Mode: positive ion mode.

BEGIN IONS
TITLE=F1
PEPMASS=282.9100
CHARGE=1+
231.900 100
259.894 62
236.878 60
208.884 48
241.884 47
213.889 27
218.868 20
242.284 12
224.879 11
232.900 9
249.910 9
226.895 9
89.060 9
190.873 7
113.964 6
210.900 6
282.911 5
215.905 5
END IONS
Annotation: Likely inorganic or metal-containing ion. tR 174 s.

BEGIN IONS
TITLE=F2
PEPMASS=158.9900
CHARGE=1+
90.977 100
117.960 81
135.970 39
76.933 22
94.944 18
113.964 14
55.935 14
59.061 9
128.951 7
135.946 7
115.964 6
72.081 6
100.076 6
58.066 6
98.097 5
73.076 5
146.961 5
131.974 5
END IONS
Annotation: Likely inorganic or metal-containing ion. tR 174 s.

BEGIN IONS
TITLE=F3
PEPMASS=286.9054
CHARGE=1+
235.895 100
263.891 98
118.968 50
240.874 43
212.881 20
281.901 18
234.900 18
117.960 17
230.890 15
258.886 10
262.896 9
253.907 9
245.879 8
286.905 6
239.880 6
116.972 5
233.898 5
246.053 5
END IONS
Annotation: Likely inorganic or metal-containing ion. tR 174 s.

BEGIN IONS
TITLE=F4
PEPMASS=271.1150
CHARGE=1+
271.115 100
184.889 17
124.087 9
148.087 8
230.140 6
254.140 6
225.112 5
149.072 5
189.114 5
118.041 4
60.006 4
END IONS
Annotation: Small ions: 148.087 C8H10N3+, 124.087 C6H10N3+. Formula: undetermined. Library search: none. tR 175 s.

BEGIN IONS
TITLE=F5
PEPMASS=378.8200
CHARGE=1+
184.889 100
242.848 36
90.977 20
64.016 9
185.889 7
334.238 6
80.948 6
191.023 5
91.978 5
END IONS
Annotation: Likely inorganic or metal-containing ion. tR 175 s.

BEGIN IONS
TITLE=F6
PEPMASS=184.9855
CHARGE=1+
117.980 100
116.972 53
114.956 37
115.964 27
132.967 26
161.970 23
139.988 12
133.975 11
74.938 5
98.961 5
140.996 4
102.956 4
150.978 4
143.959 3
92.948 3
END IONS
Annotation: Likely inorganic or metal-containing ion. tR 176 s.

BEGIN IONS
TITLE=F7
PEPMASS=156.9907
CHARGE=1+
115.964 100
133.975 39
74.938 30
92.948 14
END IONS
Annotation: Likely inorganic or metal-containing ion. tR 176 s.

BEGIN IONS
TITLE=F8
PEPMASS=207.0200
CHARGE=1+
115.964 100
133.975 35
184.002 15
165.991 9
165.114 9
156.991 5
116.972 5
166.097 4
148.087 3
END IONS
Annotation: Likely inorganic or metal-containing ion. This scan alone may not settle the call. tR 177 s.

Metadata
Acquired on: Q Exactive
Method: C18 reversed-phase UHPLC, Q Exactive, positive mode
Run type: blank
Dataset: EMP 500 Metabolomics
